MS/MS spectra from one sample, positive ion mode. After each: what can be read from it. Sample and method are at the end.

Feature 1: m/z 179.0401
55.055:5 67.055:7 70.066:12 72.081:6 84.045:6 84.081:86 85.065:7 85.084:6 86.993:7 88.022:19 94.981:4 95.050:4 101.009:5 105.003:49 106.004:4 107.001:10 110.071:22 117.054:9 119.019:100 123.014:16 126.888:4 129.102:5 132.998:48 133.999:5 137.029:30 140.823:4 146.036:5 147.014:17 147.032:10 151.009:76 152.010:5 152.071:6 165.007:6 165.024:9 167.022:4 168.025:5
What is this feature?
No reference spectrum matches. No formula scored well. Neutral losses: C2H4 to 151.009, C2H2O to 137.029, C2H6O to 132.998, C2H4O2 to 119.019. It comes off at 0.8 min.

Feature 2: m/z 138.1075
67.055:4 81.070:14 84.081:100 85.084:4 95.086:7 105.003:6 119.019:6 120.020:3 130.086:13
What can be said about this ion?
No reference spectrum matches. No formula scored well. It comes off at 0.7 min.

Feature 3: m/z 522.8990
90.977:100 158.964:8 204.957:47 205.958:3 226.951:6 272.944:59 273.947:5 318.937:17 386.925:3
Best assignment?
Reads as inorganic or metal-containing ion. Confidence 0.80. It comes off at 1.0 min.

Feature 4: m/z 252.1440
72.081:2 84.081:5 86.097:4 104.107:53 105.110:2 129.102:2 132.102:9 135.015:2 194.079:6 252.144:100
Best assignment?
C10H22NO6+; most likely C10H22NO6 as [M]+. No structure assigned. A better scan would help confirm this. Confidence 0.74. It comes off at 1.2 min.
Structure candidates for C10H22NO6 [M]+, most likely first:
C[N+](C)(C)CCOC(=O)C(O)C(O)C(O)CO (in silico), p=0.14
something else, p=0.86
Fragment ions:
84.081: C5H10N+
86.097: C5H12N+
104.107: C5H14NO+
132.102: C6H14NO2+
252.144: precursor

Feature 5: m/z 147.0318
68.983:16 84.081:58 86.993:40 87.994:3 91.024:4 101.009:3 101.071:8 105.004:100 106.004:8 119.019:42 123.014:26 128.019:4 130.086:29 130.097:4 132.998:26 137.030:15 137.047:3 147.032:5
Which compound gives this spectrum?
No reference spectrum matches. No formula scored well. It comes off at 0.9 min.

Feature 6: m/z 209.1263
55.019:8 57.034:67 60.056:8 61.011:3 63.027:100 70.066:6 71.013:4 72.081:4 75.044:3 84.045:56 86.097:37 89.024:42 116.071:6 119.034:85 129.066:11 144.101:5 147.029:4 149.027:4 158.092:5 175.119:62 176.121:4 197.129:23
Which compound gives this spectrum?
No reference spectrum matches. No formula scored well. Fragments with one fitting formula: 129.066 C5H9N2O2+, 116.071 C5H10NO2+, 86.097 C5H12N+, 84.045 C4H6NO+, 70.066 C4H8N+, 57.034 C3H5O+, 55.019 C3H3O+. Commonly read as 86.097 (leucine or isoleucine immonium), 84.045 (glutamate or glutamine fragment), though other structures fit. It comes off at 1.2 min.

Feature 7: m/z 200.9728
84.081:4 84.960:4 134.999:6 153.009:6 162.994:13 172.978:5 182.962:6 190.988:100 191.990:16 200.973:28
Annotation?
Likely magnesium adduct ion: MgC8H3NO2S+. Confidence 0.62. It comes off at 0.8 min.

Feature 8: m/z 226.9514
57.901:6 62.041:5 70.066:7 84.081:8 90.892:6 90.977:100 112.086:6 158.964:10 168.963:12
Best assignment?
Reads as inorganic or metal-containing ion. Confidence 0.80. It comes off at 1.2 min.

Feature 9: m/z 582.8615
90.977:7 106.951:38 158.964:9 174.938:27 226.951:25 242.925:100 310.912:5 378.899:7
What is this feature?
Reads as inorganic or metal-containing ion. Confidence 0.80. It comes off at 1.1 min.

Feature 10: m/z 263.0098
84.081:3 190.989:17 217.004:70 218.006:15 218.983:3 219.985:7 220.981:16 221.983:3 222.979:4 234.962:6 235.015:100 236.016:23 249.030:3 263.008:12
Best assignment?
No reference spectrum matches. Formula candidates: C8H9Cl2N4O2+ 0.79. The first would be C8H8Cl2N4O2 as [M+H]+. If C8H9Cl2N4O2+: assigned ions: 235.015 C7H9Cl2N4O+, 217.004 C7H7Cl2N4+, 190.989 C5H5Cl2N4+. Neutral losses: CO to 235.015, CH2O2 to 217.004. It comes off at 0.8 min.

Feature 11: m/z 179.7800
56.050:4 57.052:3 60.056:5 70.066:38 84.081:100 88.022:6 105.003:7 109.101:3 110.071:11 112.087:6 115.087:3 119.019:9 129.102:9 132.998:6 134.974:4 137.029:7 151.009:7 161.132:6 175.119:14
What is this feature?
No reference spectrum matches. No formula scored well. It comes off at 0.7 min.

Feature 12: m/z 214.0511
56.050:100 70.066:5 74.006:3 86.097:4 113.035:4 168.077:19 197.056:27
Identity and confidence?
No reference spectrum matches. No formula scored well. Fragments with one fitting formula: 168.077 C7H10N3O2+, 56.050 C3H6N+. It comes off at 1.3 min.

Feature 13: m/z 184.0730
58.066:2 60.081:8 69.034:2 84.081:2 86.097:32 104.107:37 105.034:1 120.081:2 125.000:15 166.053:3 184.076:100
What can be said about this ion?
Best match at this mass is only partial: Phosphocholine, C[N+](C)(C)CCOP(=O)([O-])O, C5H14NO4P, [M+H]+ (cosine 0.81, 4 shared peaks). Formula candidates: C5H15NO4P+ 0.38. Neutral losses: C3H9N to 125.000, HPO3 to 104.107, H3PO4 to 86.097. Fragments with one fitting formula: 120.081 C8H10N+, 104.107 C5H14NO+, 86.097 C5H12N+, 84.081 C5H10N+, 69.034 C4H5O+, 60.081 C3H10N+. Commonly read as 104.107 (choline), though other structures fit. It comes off at 1.2 min.

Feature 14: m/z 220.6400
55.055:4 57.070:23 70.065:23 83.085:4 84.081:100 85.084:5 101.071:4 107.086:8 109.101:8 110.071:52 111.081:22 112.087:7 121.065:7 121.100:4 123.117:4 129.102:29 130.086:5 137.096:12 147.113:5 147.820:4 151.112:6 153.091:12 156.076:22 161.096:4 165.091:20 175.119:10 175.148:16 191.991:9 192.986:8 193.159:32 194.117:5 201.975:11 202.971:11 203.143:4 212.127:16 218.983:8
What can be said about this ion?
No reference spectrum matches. No formula scored well. It comes off at 0.7 min.

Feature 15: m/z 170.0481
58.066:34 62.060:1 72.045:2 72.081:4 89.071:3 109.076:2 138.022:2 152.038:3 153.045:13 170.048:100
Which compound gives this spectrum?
C4H12NO4S+; most likely C4H11NO4S as [M+H]+. No structure assigned. A better scan would help confirm this. Confidence 0.78. It comes off at 1.3 min.
Structure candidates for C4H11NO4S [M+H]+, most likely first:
C[N+](C)([O-])CCS(=O)(=O)O (in silico), p=0.14
something else, p=0.86
Fragment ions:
58.066: C3H8N+
72.045: C3H6NO+ (loss of CH6O3S)
72.081: C4H10N+ (loss of H2O4S)
138.022: C3H8NO3S+ (loss of CH4O)
152.038: C4H10NO3S+ (loss of H2O)
170.048: precursor

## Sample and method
Organism or sample type: Pavona decussata
MS platform: ThermoTM Q-ExactiveTM mass spectrometer
Preparation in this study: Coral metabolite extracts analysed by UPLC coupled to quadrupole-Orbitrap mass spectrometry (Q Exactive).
Material: coral
Study: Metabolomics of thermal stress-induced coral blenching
